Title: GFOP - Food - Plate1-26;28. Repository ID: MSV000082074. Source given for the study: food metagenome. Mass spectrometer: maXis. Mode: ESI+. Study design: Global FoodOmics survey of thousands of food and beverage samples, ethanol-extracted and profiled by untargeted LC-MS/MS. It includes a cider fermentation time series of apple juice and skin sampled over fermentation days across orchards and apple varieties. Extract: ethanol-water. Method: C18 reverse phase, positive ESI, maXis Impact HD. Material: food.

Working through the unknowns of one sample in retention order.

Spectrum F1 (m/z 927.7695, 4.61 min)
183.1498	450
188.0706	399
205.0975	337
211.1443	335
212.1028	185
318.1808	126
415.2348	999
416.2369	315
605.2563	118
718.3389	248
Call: No formula scored well. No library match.

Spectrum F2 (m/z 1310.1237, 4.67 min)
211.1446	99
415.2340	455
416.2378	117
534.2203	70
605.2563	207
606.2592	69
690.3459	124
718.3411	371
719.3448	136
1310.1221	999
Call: No formula scored well. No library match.

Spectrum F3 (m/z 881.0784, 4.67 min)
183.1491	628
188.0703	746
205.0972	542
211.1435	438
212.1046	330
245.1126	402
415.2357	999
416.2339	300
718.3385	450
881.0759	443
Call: No formula scored well. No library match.

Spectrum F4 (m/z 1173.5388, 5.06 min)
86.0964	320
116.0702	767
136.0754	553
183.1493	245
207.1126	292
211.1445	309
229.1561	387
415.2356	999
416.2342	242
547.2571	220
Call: Small ions: 116.0702 C5H10NO2+, 86.0964 C5H12N+. Often a marker: 86.0964 (leucine or isoleucine immonium); isomers are possible. No formula scored well. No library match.

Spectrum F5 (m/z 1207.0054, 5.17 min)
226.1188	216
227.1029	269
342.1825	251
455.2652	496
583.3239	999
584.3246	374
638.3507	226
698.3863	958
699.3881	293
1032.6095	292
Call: No formula scored well. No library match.

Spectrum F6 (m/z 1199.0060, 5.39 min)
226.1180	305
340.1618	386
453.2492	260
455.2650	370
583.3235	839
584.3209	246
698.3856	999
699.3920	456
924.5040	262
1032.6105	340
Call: No formula scored well. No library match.

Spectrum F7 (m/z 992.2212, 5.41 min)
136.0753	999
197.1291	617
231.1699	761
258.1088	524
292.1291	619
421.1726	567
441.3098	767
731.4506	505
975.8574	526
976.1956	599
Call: No formula scored well. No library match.

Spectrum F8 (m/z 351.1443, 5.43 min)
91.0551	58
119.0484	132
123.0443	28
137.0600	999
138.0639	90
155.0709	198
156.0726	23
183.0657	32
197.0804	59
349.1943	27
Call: Ion C18H23O7+, likely [M+H]+ of C18H22O7; structure open. Likely class: Phenols.
Peaks: 91.0551 = C7H7+; 119.0484 = C8H7O+; 137.0600 = C8H9O2+; 155.0709 = C8H11O3+; 197.0804 = C10H13O4+

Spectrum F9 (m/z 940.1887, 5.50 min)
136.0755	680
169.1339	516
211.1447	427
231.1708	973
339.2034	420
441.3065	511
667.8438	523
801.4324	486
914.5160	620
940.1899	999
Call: Small ions: 169.1339 C9H17N2O+, 136.0755 C8H10NO+. Often a marker: 136.0755 (tyrosine immonium); isomers are possible. No formula scored well. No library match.
